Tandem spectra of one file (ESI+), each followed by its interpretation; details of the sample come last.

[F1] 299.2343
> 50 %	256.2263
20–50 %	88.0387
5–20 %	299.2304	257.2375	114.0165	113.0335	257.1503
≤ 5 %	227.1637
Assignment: By mass alone: 88.0387 C3H6NO2+. Formula candidates: C16H31N2O3+ (44% of fragment height). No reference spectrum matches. Observed at 351 s.

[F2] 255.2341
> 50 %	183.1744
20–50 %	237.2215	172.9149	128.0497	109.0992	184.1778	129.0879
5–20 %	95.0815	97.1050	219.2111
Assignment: Tentative composition C16H31O2+. This spectrum alone may not be enough to confirm it. Some main peaks are unassigned, so the spectrum may be mixed. Observed at 363 s.

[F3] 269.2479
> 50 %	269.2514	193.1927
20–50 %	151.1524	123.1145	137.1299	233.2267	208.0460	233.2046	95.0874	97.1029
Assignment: Mass differences fit 2 H2O to 233.2267. Formula: undetermined. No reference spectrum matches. Observed at 365 s.

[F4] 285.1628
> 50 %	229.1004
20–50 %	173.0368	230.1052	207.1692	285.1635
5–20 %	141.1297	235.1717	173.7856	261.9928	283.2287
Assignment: Tentative composition C15H26O3P+. This scan alone may not settle the call. Observed at 353 s.

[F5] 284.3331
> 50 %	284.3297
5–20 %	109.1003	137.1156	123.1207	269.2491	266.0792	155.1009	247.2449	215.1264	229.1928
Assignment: Tentative composition C19H42N+. This scan alone may not settle the call. Observed at 366 s.

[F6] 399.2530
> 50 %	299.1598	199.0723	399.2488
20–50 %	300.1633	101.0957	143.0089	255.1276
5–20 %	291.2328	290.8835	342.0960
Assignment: Likely Tri(butoxyethyl)phosphate, CCCCOCCOP(=O)(OCCOCCCC)OCCOCCCC (C18H39O7P, [M+H]+). Class: Organic phosphoric acids and derivatives. This scan alone may not settle the call. (p = 0.89). Observed at 362 s.
Ranked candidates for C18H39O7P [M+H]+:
  Tri(butoxyethyl)phosphate, CCCCOCCOP(=O)(OCCOCCCC)OCCOCCCC, p=0.89
  other, p=0.11
Assigned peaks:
  m/z 101.0957 C6H13O+ (*CCOCCCC)
  m/z 199.0723 C6H16O5P+
  m/z 299.1598 C12H28O6P+ (*OP(=O)(OCCOCCCC)OCCOCCCC)
  m/z 399.2488 C18H40O7P+ precursor

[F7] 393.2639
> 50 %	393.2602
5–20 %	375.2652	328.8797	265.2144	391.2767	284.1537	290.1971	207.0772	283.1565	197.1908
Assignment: Tentative composition C21H38NaO5+. Another ion of the same compound would help confirm this. Observed at 359 s.

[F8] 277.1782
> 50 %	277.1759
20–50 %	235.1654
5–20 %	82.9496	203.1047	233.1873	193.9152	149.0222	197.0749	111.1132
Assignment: Tentative composition C15H26NaO3+. Observed at 365 s.

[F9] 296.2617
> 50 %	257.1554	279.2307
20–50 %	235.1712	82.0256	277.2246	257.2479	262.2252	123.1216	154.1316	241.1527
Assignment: Formula: undetermined. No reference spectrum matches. Observed at 350 s.

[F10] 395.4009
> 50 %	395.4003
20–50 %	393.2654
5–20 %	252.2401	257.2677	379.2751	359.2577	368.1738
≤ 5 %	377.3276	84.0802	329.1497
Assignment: Tentative composition C25H51N2O+. This scan alone may not settle the call. Observed at 356 s.

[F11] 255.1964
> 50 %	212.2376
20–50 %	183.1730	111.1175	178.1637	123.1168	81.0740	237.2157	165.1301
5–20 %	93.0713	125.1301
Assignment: Tentative composition C15H27O3+. Some main peaks are unassigned, so the spectrum may be mixed. Observed at 358 s.

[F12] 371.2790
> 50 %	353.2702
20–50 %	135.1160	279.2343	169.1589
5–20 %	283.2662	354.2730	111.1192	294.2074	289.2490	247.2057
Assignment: Tentative composition C21H39O5+. Observed at 361 s.

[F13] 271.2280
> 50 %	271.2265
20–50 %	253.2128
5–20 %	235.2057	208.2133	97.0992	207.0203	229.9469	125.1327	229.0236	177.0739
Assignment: Tentative composition C16H31O3+. This scan alone may not settle the call. Observed at 351 s.

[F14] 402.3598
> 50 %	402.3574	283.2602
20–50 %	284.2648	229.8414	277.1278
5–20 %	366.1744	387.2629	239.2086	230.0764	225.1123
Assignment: The ion is C23H48NO4+. This scan alone may not settle the call. Some main peaks are unassigned, so the spectrum may be mixed. Observed at 354 s.

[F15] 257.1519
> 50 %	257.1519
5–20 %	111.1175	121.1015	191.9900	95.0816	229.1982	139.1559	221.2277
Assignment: Tentative composition C15H22NaO2+. Observed at 348 s.

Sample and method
Sample origin: Homo sapiens
Instrument: maXis
Extract: methanol-water (4:1)
Dentition stage: Primary
Method: C18 reverse phase, ESI positive, maXis
Material: saliva
Clinical group: healthy, caries free
Study: Children Saliva
